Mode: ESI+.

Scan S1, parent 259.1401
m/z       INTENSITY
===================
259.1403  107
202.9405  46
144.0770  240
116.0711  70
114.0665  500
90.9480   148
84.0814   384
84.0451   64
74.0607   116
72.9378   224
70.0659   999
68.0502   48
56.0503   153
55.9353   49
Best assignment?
Best ion formula, uncertain: C10H19N4O4+. Estimated probability 0.59. The spectrum may be mixed. RT 1.9 min. Energy setting: 60.
Assigned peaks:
m/z 259.1403 precursor
m/z 144.0770 C5H10N3O2+
m/z 114.0665 C4H8N3O+
m/z 84.0814 C5H10N+
m/z 84.0451 C4H6NO+
m/z 74.0607 C3H8NO+
m/z 70.0659 C4H8N+
m/z 68.0502 C4H6N+
m/z 56.0503 C3H6N+

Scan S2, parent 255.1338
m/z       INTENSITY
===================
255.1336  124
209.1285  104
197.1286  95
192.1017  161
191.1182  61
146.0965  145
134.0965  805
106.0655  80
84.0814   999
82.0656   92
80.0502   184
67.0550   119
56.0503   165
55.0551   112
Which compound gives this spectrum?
Likely formula C12H18N2O4 ([M+H]+, ion C12H19N2O4+). This scan alone may not settle the call. Estimated probability 0.90. RT 3.1 min. Energy setting: 60.
Assigned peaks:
m/z 255.1336 precursor
m/z 209.1285 C11H17N2O2+ (loss of CH2O2)
m/z 197.1286 C10H17N2O2+ (loss of C2H2O2)
m/z 191.1182 C11H15N2O+ (loss of CH2O2 + H2O)
m/z 146.0965 C10H12N+
m/z 134.0965 C9H12N+
m/z 106.0655 C7H8N+
m/z 84.0814 C5H10N+
m/z 82.0656 C5H8N+
m/z 80.0502 C5H6N+
m/z 67.0550 C5H7+
m/z 56.0503 C3H6N+
m/z 55.0551 C4H7+
Candidates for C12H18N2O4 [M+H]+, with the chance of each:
NC(CCCCn1cccc1C(=O)CO)C(=O)O (in silico) 10%
not listed 90%

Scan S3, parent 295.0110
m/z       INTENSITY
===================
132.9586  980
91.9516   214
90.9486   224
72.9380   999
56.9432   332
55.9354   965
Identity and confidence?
Likely inorganic or metal-containing ion. Estimated probability 0.80. RT 2.4 min. Energy setting: 60.

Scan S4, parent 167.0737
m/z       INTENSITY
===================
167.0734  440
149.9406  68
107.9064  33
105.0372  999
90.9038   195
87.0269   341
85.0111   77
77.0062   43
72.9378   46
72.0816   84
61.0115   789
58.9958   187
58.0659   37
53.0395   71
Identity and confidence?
Tentatively 2-[2-(2-hydroxyethylsulfanyl)ethoxy]ethanol, OCCOCCSCCO (C6H14O3S, [M+H]+). Estimated probability 0.67. RT 1.5 min. Energy setting: 60.
Assigned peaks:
m/z 167.0734 precursor
m/z 105.0372 C4H9OS+ (loss of C2H6O2)
m/z 87.0269 C4H7S+ (loss of C2H8O3)
m/z 85.0111 C4H5S+ (loss of C2H10O3)
m/z 77.0062 C2H5OS+ (loss of C4H10O2)
m/z 61.0115 C2H5S+
m/z 58.9958 C2H3S+
m/z 53.0395 C4H5+
Candidates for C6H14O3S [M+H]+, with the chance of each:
2-[2-(2-hydroxyethylsulfanyl)ethoxy]ethanol, OCCOCCSCCO 67%
not listed 33%

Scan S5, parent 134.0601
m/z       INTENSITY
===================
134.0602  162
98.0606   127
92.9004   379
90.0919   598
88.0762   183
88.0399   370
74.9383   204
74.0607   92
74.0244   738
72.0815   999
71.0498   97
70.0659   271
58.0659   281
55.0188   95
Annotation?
Composition C8H8NO+; not identified further. Another ion of the same compound would help confirm this. Some main peaks are unassigned, so the spectrum may be mixed. The spectrum may be mixed. RT 1.5 min. Energy setting: 60.

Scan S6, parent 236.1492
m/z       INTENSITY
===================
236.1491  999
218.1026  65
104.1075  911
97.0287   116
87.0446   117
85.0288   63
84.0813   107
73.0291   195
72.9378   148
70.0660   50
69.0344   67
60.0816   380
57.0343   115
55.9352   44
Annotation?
Likely formula C10H22NO5 ([M]+, ion C10H22NO5+). Class: Organooxygen compounds. Estimated probability 0.90. RT 1.6 min. Energy setting: 60.
Assigned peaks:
m/z 236.1491 precursor
m/z 104.1075 C5H14NO+
m/z 97.0287 C5H5O2+
m/z 87.0446 C4H7O2+
m/z 85.0288 C4H5O2+
m/z 84.0813 C5H10N+
m/z 73.0291 C3H5O2+
m/z 70.0660 C4H8N+
m/z 69.0344 C4H5O+
m/z 60.0816 C3H10N+
m/z 57.0343 C3H5O+
Candidates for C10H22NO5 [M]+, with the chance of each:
C[N+](C)(C)CCOC1OCC(O)C(O)C1O (in silico) 9%
C[N+](C)(C)CCOC1OC(CO)C(O)C1O (in silico) 9%
not listed 82%

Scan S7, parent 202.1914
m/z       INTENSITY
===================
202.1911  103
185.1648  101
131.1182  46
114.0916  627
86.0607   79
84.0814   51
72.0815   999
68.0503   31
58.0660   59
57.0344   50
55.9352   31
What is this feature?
[M+H]+ of C10H23N3O, probably N-[4-(4-aminobutylamino)butyl]acetamide, CC(=O)NCCCCNCCCCN. Class: Carboximidic acids and derivatives. Estimated probability 0.70. RT 1.6 min. Energy setting: 60.
Assigned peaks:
m/z 202.1911 precursor
m/z 185.1648 C10H21N2O+ (loss of NH3)
m/z 131.1182 C6H15N2O+ (loss of C4H9N)
m/z 114.0916 C6H12NO+ (loss of C4H12N2)
m/z 86.0607 C4H8NO+
m/z 84.0814 C5H10N+
m/z 72.0815 C4H10N+
m/z 58.0660 C3H8N+
m/z 57.0344 C3H5O+
Candidates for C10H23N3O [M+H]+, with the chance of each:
N-[4-(4-aminobutylamino)butyl]acetamide, CC(=O)NCCCCNCCCCN 70%
not listed 30%

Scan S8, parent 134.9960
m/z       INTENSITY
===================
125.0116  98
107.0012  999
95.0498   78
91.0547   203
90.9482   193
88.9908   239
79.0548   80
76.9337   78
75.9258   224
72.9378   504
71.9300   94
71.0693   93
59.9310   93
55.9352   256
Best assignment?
Neutral losses: CO to 107.0012. No confident formula. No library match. The spectrum may be mixed. RT 1.3 min. Energy setting: 60.

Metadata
Sample origin: Rattus norvegicus
Instrument: Thermo Q Exactive Orbitrap
Preparation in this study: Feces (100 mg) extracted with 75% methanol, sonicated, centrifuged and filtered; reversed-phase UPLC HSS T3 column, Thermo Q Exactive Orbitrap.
Sample: time: 2 weeks; material: feces; dose: 100 mg/kg body weight; health: CCl4-induced liver fibrosis; treatment: 40% CCl4 + corn oil(Two times each week)
Title: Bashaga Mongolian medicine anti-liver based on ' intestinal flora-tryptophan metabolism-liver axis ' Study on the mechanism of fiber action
